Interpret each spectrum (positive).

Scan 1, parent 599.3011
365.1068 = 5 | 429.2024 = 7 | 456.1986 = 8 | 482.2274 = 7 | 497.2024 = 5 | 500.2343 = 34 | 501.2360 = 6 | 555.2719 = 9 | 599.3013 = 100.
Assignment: Likely formula C24H44N6O10 ([M+Na]+, ion C24H44N6NaO10+). Likely class: Carboxylic acids and derivatives. (p = 0.75). Elutes at 69 s.
Structure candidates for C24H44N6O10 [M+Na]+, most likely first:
  0.13 CC(NC(=O)C(NC(=O)C(CO)NC(=O)C(NC(=O)C(N)C(C)C)C(C)O)C(C)O)C(=O)NC(C(=O)O)C(C)C
  0.87 other
Assigned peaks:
  365.1068: C13H18N4NaO7+
  500.2343: C21H34N5O9+
  555.2719: C22H40N6NaO9+
  599.3013: precursor

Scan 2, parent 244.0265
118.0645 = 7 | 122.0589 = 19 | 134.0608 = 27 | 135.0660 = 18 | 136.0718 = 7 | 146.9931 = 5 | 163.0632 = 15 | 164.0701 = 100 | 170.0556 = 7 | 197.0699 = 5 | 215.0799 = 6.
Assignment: Losses from the precursor: SO3 to 164.0701. Small ions: 170.0556 C6H8N3O3+, 118.0645 C8H8N+. Tentative formulas, best first: C9H10NO5S+ 0.27. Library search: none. Elutes at 122 s.

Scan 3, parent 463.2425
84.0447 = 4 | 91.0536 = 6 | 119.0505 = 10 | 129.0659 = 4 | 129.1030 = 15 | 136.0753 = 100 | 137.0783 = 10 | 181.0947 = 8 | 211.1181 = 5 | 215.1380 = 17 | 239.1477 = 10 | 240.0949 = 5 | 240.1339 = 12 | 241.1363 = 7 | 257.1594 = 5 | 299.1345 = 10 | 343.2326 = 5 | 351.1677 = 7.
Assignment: Small ions: 136.0753 C8H10NO+, 91.0536 C7H7+. No confident formula. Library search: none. Elutes at 125 s.

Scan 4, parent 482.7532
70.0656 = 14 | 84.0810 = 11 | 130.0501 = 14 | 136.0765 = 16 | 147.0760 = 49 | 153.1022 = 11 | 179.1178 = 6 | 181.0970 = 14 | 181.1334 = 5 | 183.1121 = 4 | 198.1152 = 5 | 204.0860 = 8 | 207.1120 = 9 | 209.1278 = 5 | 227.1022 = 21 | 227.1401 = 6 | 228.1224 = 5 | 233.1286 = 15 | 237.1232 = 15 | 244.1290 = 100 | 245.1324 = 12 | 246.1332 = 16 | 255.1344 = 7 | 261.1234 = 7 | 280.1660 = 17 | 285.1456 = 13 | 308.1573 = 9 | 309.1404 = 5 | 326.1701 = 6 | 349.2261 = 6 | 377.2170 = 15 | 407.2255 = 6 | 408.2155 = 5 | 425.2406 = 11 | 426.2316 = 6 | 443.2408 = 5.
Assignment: Small ions: 153.1022 C8H13N2O+, 147.0760 C5H11N2O3+, 130.0501 C5H8NO3+, 84.0810 C5H10N+, 70.0656 C4H8N+. No confident formula. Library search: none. Elutes at 168 s.

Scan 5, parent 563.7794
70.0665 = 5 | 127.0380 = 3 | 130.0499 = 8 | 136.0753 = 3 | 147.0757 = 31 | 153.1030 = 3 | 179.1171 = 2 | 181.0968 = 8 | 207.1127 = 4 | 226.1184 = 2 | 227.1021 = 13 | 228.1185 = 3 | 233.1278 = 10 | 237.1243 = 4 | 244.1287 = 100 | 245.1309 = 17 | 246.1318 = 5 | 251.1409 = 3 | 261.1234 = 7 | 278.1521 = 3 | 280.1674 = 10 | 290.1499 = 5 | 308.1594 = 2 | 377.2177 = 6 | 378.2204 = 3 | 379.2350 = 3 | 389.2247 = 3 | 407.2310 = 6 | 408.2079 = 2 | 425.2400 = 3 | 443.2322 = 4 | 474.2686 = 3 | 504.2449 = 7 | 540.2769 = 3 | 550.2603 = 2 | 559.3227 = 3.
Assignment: Small ions: 147.0757 C5H11N2O3+, 130.0499 C5H8NO3+. No confident formula. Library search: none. Elutes at 168 s.

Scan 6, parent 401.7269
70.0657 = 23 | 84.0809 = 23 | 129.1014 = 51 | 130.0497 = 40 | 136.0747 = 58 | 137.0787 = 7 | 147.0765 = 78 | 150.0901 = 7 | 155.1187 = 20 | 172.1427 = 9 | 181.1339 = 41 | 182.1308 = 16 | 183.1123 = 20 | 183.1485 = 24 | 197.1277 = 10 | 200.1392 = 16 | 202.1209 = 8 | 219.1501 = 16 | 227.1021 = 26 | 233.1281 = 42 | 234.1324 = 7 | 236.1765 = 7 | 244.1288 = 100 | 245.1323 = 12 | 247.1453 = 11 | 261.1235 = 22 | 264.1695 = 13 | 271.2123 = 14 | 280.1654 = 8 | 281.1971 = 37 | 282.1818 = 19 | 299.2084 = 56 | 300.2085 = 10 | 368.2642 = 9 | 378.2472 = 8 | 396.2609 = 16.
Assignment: Small ions: 130.0497 C5H8NO3+, 84.0809 C5H10N+. No confident formula. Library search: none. Elutes at 169 s.

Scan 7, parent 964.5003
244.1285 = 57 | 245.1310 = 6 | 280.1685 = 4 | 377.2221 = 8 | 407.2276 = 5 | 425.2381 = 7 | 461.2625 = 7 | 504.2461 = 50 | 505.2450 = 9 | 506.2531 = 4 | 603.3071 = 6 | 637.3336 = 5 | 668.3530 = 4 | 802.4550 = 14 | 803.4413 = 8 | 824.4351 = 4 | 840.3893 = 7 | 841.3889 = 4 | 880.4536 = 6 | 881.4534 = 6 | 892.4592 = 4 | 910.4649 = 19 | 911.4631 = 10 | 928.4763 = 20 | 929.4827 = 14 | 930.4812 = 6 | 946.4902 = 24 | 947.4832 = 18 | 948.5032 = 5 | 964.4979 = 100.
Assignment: Losses from the precursor: 2 H2O to 928.4763, 3 H2O to 910.4649. No confident formula. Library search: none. Elutes at 170 s.

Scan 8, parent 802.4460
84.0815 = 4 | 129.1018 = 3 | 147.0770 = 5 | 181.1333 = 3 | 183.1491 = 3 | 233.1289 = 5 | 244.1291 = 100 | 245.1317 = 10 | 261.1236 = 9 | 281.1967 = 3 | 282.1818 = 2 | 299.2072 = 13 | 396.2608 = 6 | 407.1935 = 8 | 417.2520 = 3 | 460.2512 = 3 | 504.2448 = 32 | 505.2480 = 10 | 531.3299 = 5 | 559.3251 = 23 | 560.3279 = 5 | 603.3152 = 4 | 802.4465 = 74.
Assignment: Tentatively CC(NC(=O)C(N)CCCCN)C(=O)NC(C(=O)N1CCCC1C(=O)NC(Cc1ccc(O)cc1)C(=O)N1CCCC1C(=O)NC(CCC(N)=O)C(=O)O)C(C)C or a related isomer (C38H59N9O10, [M+H]+). Likely class: Carboxylic acids and derivatives. (p = 0.52). Elutes at 171 s.
Structure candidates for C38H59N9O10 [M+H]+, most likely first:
  0.52 CC(NC(=O)C(N)CCCCN)C(=O)NC(C(=O)N1CCCC1C(=O)NC(Cc1ccc(O)cc1)C(=O)N1CCCC1C(=O)NC(CCC(N)=O)C(=O)O)C(C)C
  0.04 CC(N)C(=O)NC(CCCCN)C(=O)NC(C(=O)N1CCCC1C(=O)NC(Cc1ccc(O)cc1)C(=O)N1CCCC1C(=O)NC(CCC(N)=O)C(=O)O)C(C)C (in silico)
  0.44 other
Assigned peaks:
  233.1289: C13H17N2O2+
  261.1236: C14H17N2O3+
  299.2072: C14H27N4O3+
  504.2448: C24H34N5O7+
  802.4465: precursor

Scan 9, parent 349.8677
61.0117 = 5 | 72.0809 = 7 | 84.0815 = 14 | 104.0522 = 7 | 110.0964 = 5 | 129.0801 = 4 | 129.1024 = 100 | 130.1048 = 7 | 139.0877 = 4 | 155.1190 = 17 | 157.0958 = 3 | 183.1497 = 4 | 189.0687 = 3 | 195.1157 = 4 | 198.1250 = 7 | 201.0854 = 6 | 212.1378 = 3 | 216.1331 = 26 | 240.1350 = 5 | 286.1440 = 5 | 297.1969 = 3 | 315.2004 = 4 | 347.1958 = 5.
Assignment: Small ions: 129.1024 C6H13N2O+, 110.0964 C7H12N+, 72.0809 C4H10N+. No confident formula. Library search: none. Elutes at 175 s.

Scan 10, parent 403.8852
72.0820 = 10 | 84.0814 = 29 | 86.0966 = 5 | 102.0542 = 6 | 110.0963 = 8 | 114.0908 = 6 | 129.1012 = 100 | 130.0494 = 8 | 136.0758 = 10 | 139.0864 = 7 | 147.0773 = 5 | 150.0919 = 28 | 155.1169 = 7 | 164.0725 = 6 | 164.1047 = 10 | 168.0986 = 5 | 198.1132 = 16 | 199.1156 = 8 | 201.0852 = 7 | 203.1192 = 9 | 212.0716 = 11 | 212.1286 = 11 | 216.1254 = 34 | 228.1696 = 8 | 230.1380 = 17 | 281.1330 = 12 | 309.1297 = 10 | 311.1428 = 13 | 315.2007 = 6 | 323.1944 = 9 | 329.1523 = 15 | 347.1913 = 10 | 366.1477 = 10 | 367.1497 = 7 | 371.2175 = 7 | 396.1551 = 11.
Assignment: Small ions: 139.0864 C7H11N2O+, 136.0758 C8H10NO+, 130.0494 C5H8NO3+, 110.0963 C7H12N+, 102.0542 C4H8NO2+, 86.0966 C5H12N+. No confident formula. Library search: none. Elutes at 176 s.

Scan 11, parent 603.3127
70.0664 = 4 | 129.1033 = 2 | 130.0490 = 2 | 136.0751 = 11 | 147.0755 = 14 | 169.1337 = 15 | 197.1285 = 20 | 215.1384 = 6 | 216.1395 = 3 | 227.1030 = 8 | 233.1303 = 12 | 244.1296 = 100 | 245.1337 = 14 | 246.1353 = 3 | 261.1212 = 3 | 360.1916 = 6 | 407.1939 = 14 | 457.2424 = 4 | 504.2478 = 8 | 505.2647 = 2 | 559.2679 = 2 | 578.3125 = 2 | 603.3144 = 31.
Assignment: [M+H]+ of C29H42N6O8; probably CC(C)C(N)C(=O)N1CCCC1C(=O)NC(Cc1ccc(O)cc1)C(=O)N1CCCC1C(=O)NC(CCC(N)=O)C(=O)O or a near isomer. Likely class: Polypeptides. (p = 0.77). Elutes at 178 s.
Structure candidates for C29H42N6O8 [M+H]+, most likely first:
  0.77 CC(C)C(N)C(=O)N1CCCC1C(=O)NC(Cc1ccc(O)cc1)C(=O)N1CCCC1C(=O)NC(CCC(N)=O)C(=O)O
  0.23 other
Assigned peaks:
  136.0751: C8H10NO+
  147.0755: C5H11N2O3+
  169.1337: C9H17N2O+
  197.1285: C10H17N2O2+
  215.1384: C10H19N2O3+
  360.1916: C19H26N3O4+
  603.3144: precursor

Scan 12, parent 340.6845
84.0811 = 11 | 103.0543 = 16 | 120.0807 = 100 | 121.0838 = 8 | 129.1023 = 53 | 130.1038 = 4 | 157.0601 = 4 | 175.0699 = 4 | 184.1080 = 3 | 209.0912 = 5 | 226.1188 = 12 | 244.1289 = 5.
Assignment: Small ions: 129.1023 C6H13N2O+, 120.0807 C8H10N+, 103.0543 C8H7+, 84.0811 C5H10N+. No confident formula. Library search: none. Elutes at 186 s.

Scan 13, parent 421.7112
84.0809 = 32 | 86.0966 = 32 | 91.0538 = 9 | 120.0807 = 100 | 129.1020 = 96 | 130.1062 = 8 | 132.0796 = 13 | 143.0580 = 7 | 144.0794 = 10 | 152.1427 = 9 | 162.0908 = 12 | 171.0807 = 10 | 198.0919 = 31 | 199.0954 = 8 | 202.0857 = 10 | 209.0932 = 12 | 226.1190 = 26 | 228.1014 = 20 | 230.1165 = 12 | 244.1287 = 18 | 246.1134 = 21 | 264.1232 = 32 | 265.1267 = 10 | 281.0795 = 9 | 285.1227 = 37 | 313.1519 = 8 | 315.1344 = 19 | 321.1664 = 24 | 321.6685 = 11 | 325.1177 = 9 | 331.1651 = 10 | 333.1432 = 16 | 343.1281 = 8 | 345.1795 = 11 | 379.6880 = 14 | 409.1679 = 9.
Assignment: Small ions: 152.1427 C10H18N+, 132.0796 C9H10N+, 129.1020 C6H13N2O+, 120.0807 C8H10N+, 91.0538 C7H7+, 86.0966 C5H12N+, 84.0809 C5H10N+. No confident formula. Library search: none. Elutes at 187 s.

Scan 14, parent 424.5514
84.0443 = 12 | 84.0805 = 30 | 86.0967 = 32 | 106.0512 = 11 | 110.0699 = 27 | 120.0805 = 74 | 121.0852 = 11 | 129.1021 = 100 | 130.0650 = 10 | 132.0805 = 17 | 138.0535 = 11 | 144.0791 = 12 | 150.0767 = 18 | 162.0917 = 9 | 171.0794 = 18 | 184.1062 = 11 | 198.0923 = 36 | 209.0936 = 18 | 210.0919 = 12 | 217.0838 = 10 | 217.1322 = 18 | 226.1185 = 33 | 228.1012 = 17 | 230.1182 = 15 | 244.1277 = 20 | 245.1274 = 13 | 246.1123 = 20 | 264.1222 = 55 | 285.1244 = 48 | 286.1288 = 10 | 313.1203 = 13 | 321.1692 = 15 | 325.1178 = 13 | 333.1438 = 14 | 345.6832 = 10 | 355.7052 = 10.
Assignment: Small ions: 132.0805 C9H10N+, 130.0650 C9H8N+, 129.1021 C6H13N2O+, 120.0805 C8H10N+, 86.0967 C5H12N+, 84.0805 C5H10N+, 84.0443 C4H6NO+. No confident formula. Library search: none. Elutes at 188 s.

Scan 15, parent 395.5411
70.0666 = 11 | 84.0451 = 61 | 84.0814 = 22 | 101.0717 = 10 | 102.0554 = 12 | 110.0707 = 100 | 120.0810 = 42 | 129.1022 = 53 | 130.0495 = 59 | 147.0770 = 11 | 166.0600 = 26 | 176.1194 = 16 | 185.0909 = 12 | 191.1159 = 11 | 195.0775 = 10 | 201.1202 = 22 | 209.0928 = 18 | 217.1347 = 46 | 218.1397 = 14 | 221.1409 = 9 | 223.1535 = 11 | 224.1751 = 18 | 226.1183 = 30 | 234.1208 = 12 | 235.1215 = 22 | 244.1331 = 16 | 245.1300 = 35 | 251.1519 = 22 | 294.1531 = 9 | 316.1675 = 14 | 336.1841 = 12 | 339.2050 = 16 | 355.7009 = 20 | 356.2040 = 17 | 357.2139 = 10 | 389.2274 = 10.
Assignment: Small ions: 130.0495 C5H8NO3+, 129.1022 C6H13N2O+, 120.0810 C8H10N+, 110.0707 C5H8N3+, 102.0554 C4H8NO2+. No confident formula. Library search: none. Elutes at 189 s.

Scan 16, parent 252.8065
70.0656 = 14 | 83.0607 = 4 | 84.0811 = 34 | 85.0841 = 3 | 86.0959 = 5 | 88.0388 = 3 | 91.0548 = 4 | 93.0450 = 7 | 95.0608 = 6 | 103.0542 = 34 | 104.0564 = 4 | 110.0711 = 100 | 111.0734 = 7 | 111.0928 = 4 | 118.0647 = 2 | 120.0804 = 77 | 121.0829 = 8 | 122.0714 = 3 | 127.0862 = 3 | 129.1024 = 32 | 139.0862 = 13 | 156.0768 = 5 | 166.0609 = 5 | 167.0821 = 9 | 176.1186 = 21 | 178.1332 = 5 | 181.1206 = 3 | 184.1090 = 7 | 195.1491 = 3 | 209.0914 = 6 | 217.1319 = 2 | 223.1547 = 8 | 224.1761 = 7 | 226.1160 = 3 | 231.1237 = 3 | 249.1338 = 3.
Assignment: No confident formula. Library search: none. Elutes at 191 s.

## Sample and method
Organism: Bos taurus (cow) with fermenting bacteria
Mass spectrometer: maXis
Brand: Kroger
Extract: ethanol-water (19:1)
Method: C18 reverse phase, positive ESI, maXis Impact
Material: yogurt
Study: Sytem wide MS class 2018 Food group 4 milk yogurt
Keywords: yogurt, milk, food, GFOP
